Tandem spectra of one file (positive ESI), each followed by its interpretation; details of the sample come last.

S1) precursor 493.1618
251.0679 [7] C14H12NaO3+
265.0825 [19] C15H14NaO3+
266.0857 [2]
267.0940 [1]
493.1615 [100] C29H26NaO6+ precursor
Result: C29H26NaO6+; most likely C29H26O6 as [M+Na]+. No structure assigned. Observed at 6.8 min.

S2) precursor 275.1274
133.0632 [9]
161.0588 [20] C10H9O2+ loss of C6H10O2
219.0641 [100] C12H11O4+ loss of C4H8
220.0692 [12]
264.0722 [15]
273.0766 [6]
275.1267 [42] C16H19O4+ precursor
Result: C16H19O4+; most likely C16H18O4 as [M+H]+. No structure assigned. A better scan would help confirm this. Observed at 6.8 min.
Structure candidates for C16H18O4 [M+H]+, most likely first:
- Coumurrayin, COc1cc(OC)c2ccc(=O)oc2c1CC=C(C)C (25%)
- COc1ccc2oc(=O)c(CC=C(C)C)c(O)c2c1C (3%)
- other (72%)

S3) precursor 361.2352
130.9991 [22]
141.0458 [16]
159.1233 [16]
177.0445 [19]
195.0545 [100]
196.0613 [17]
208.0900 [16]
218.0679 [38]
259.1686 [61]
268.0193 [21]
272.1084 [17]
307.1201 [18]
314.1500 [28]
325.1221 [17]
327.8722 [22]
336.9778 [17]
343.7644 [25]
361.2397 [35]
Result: The ion is C20H34NaO4+. A better scan would help confirm this. Much of the strong signal is not assigned to this ion. Observed at 6.8 min.

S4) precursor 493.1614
217.0498 [1] C12H9O4+
229.0867 [2]
251.0681 [9]
252.0723 [3]
265.0818 [25] C15H14NaO3+
266.0874 [5]
269.0752 [1]
274.0897 [1]
281.0933 [2] C19H14NaO+
297.0609 [2]
313.1423 [2] C19H21O4+ loss of C10H5NaO2
447.1714 [2]
460.5112 [2]
461.8413 [2]
462.4860 [2]
475.4156 [2]
491.1887 [2]
493.1615 [100] C29H26NaO6+ precursor
Result: C29H26NaO6+; most likely C29H26O6 as [M+Na]+. No structure assigned. A better scan would help confirm this. Observed at 6.8 min.

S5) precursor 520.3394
124.9983 [5]
184.0725 [100] C5H15NO4P+
185.0724 [4]
520.3403 [38] C26H51NO7P+ precursor
Result: C26H51NO7P+; most likely C26H50NO7P as [M+H]+. No structure assigned. Observed at 6.9 min.

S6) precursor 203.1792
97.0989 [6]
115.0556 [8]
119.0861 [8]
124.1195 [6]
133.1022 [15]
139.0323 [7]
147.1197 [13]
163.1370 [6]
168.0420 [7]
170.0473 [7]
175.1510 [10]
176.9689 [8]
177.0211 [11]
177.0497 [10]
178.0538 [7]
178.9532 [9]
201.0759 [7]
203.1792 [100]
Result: The ion is C15H23+. A better scan would help confirm this. Observed at 6.9 min.

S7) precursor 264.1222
85.0619 [6]
98.9983 [9]
113.0597 [100] C6H9O2+ loss of C8H9NO2
114.0597 [13]
116.0469 [9]
134.0593 [98] C8H8NO+ loss of C6H10O3
135.0690 [5]
154.9415 [7]
180.0616 [7]
185.0584 [5] C12H9O2+ loss of C2H9NO2
200.9192 [5]
211.9550 [7]
214.9155 [10]
223.0681 [6]
248.0690 [6]
257.9260 [7]
262.1860 [5]
264.1201 [6] C14H18NO4+ precursor
Result: C14H18NO4+; most likely C14H17NO4 as [M+H]+. No structure assigned. A better scan would help confirm this. Observed at 6.9 min.

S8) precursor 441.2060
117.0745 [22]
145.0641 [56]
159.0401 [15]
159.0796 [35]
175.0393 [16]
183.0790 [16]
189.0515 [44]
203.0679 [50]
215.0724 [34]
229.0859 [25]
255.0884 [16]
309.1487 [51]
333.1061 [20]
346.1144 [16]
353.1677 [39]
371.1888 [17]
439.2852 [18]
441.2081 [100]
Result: Unknown. Observed at 6.9 min.

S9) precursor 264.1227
85.0635 [32]
113.0585 [78] C6H9O2+ loss of C8H9NO2
114.0652 [9]
116.0488 [10] C8H6N+ loss of C6H12O4
134.0592 [100] C8H8NO+ loss of C6H10O3
134.1475 [14]
135.1190 [9]
141.0250 [11]
161.1333 [31]
162.0034 [12]
162.1379 [11]
173.0400 [10]
180.1464 [15]
183.0267 [9]
201.0644 [13]
231.0336 [14]
233.0961 [12]
258.1074 [9]
Result: C14H18NO4+; most likely C14H17NO4 as [M+H]+. No structure assigned. Observed at 6.9 min.

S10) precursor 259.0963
145.0226 [2]
161.0574 [2]
163.0333 [4]
172.0359 [4]
189.0547 [6] C11H9O3+ loss of C4H6O
201.0556 [2]
202.0257 [5] C11H6O4+•
205.0514 [9]
213.0623 [2]
217.0496 [11] C12H9O4+ loss of C3H6
217.0852 [3] C13H13O3+ loss of C2H2O
227.0695 [6] C14H11O3+ loss of CH4O
229.0489 [11] C13H9O4+ loss of C2H6
230.0547 [3]
241.0852 [3] C15H13O3+ loss of H2O
243.1052 [2]
244.0715 [3] C14H12O4+•
259.0974 [100] C15H15O4+ precursor
Result: C15H15O4+; most likely C15H14O4 as [M+H]+. No structure assigned. Observed at 6.9 min.

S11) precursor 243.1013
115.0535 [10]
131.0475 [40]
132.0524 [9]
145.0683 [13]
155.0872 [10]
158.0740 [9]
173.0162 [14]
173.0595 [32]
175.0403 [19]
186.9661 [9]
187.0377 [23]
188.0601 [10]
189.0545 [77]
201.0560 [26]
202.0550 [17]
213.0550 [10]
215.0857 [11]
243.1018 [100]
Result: The ion is C15H15O3+. A better scan would help confirm this. Observed at 7.0 min.

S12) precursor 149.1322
79.0541 [1] C6H7+ loss of C5H10
81.0711 [3]
91.0555 [1]
93.0693 [9] C7H9+ loss of C4H8
95.0507 [1]
95.0854 [2] C7H11+ loss of C4H6
105.0480 [1]
107.0857 [13] C8H11+ loss of C3H6
108.0872 [2]
121.0735 [1]
121.1022 [8]
122.1019 [1]
134.0783 [1]
146.0291 [1]
149.1320 [100] C11H17+ precursor
Result: The ion is C11H17+. A better scan would help confirm this. Observed at 7.0 min.
Structure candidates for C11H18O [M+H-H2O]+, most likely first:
- 2-(4-methylcyclohex-3-en-1-yl)but-3-en-2-ol, C=CC(C)(O)C1CC=C(C)CC1 (21%)
- Nopol, CC1(C)C2CC=C(CCO)C1C2 (19%)
- 2,5,5-trimethyl-6-methylidenebicyclo[2.2.1]heptan-2-ol, C=C1C2CC(CC2(C)O)C1(C)C (13%)
- other (47%)

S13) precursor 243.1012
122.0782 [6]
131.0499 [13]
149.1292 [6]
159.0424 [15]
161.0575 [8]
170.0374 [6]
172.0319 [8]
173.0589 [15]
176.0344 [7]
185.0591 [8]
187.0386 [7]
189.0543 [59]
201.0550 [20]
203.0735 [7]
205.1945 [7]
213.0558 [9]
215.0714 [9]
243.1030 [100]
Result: Losses from the precursor: C3H6 to 201.0550, C4H8 to 187.0386. Ranked ion formulas (unconfirmed): C15H15O3+, score 0.80. Under C15H15O3+: main product ions: 201.0550 C12H9O3+, 189.0543 C11H9O3+, 187.0386 C11H7O3+, 185.0591 C12H9O2+, 173.0589 C11H9O2+. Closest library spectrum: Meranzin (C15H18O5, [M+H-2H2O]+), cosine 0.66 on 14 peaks; too weak to name it. Observed at 7.0 min.

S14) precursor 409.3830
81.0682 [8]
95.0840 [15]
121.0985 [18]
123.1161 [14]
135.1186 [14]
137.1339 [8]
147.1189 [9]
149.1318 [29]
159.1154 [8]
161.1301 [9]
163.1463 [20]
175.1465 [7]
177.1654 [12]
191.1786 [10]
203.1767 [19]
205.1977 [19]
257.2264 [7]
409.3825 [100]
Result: The ion is C30H49+. A better scan would help confirm this. Observed at 7.0 min.

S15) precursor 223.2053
81.0725 [7]
83.0864 [7]
84.9605 [5]
93.0689 [10] C7H9+ loss of C8H18O
95.0833 [6]
109.1015 [8] C8H13+ loss of C7H14O
119.0518 [6]
120.0906 [10]
121.0998 [8]
123.1199 [16]
124.1219 [6]
149.1323 [63] C11H17+ loss of C4H10O
150.1345 [8]
200.0010 [6]
205.1952 [100] C15H25+ loss of H2O
206.1950 [10]
208.1657 [6]
223.2014 [12]
Result: The ion is C15H27O+. A better scan would help confirm this. Observed at 7.0 min.
Structure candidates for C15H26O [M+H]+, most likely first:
- Bisabolol, CC(C)=CCCC(C)(O)C1CC=C(C)CC1 (26%)
- Caryolan-1-ol, CC12CCCC(O)(C1)C1CC(C)(C)C1CC2 (7%)
- other (67%)

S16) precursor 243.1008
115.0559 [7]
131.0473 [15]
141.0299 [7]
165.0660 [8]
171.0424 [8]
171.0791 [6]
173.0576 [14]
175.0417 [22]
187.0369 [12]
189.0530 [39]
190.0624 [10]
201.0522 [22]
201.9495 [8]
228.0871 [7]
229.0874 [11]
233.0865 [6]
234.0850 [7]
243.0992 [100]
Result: The ion is C15H15O3+. Observed at 7.0 min.

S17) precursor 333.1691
131.0497 [12] C9H7O+
149.0580 [5]
159.0430 [4] C10H7O2+ loss of C9H18O3
189.0533 [100] C11H9O3+ loss of C8H16O2
190.0556 [8]
231.0994 [35]
Result: Tentative composition C19H25O5+. This ion alone may not settle the call. Observed at 7.0 min.

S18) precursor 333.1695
131.0474 [21]
189.0534 [100] C11H9O3+ loss of C8H16O2
190.0590 [6]
231.1005 [34] C14H15O3+ loss of C5H10O2
232.1021 [6]
280.0659 [6]
317.1071 [6]
Result: Tentative composition C19H25O5+. This ion alone may not settle the call. Observed at 7.1 min.

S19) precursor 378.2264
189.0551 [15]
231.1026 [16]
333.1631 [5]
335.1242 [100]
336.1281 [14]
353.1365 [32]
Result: Tentative composition C21H32NO5+. A better scan would help confirm this. Much of the strong signal is not assigned to this ion. Observed at 7.1 min.

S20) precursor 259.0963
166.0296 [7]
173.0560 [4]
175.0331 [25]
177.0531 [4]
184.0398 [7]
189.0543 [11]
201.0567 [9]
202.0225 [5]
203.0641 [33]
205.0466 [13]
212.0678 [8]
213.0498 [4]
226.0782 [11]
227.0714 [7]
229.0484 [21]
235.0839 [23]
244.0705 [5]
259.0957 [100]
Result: C15H15O4+; most likely C15H14O4 as [M+H]+. No structure assigned. Observed at 7.1 min.

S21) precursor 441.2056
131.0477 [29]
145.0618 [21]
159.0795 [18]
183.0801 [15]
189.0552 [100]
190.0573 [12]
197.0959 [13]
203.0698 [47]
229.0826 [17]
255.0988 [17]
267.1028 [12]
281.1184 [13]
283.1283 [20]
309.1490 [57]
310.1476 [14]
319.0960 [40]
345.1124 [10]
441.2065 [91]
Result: Probably not a sample metabolite as such: calcium adduct ion, CaC17H39NO7S+. Observed at 7.1 min.

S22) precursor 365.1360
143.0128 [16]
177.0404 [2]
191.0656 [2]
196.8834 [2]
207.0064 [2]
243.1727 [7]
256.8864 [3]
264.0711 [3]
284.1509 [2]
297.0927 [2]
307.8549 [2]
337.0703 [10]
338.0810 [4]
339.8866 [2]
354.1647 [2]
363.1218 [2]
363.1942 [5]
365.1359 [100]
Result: The ion is C20H22NaO5+. This ion alone may not settle the call. Observed at 7.1 min.

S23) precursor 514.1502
131.0493 [3] C9H7O+
175.0369 [3]
189.0578 [4]
201.0429 [4]
203.0681 [3]
214.9025 [3]
216.0645 [3] C12H10NO3+
228.0610 [4]
244.0594 [21] C13H10NO4+
245.0625 [6]
272.0543 [44] C14H10NO5+
273.0603 [46] C11H13O8+
274.0632 [9]
326.0932 [3]
417.3846 [3]
471.1806 [12]
511.3759 [3]
514.1497 [100] C29H24NO8+ precursor
Result: Tentative composition C29H24NO8+. Observed at 7.1 min.
Structure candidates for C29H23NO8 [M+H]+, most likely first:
- COc1ccc2ccc(=O)oc2c1C=CC1(C)COc2c(ccc3c(=O)c4c(O)cc(O)cc4n(C)c23)O1 (in silico) (12%)
- other (88%)

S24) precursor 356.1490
105.0789 [5]
107.0492 [10] C7H7O+
107.0847 [6] C8H11+
121.0282 [6] C7H5O2+
121.0987 [7]
134.0601 [100] C8H8NO+
135.0618 [9]
152.0681 [29]
161.0963 [17] C11H13O+ loss of C9H9NO4
172.1086 [5]
175.1473 [6]
179.0363 [13]
203.1771 [10]
205.0868 [23] C15H11N+•
218.1176 [39] C13H16NO2+ loss of C7H6O3
219.1163 [9] C17H15+ loss of C3H7NO5
354.1357 [11]
356.1470 [41] C20H22NO5+ precursor
Result: C20H22NO5+; most likely C20H21NO5 as [M+H]+. No structure assigned. Observed at 7.1 min.

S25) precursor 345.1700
116.9845 [6]
131.0496 [11] C9H7O+
133.0617 [6]
159.0433 [15] C10H7O2+ loss of C10H18O3
173.0607 [14]
175.0379 [15] C10H7O3+ loss of C10H18O2
176.0725 [10]
187.0354 [21]
189.0547 [42] C11H9O3+ loss of C9H16O2
190.0553 [7]
199.0402 [8]
201.0523 [18]
211.0723 [7]
215.0812 [4]
243.1018 [100] C15H15O3+ loss of C5H10O2
243.1792 [5]
244.1070 [17]
345.1679 [9] C20H25O5+ precursor
Result: C20H25O5+; most likely C20H24O5 as [M+H]+. No structure assigned. A better scan would help confirm this. Observed at 7.2 min.

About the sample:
Source: Citrus sinensis
Acquired on: maXis 4G
Study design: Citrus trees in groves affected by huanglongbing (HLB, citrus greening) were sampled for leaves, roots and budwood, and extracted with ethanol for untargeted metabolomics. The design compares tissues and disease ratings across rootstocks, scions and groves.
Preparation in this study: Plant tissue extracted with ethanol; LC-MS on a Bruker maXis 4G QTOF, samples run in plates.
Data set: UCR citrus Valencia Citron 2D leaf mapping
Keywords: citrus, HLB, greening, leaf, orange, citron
